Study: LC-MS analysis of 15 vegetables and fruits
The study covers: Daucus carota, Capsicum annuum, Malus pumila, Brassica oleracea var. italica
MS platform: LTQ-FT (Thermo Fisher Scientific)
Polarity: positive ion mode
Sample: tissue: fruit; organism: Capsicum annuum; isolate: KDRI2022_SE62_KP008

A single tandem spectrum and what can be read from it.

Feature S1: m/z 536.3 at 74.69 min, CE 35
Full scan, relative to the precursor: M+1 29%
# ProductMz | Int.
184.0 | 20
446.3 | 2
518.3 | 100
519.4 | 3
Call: Best ion formula, uncertain: C26H51NO8P+. The call may need more than this one scan.
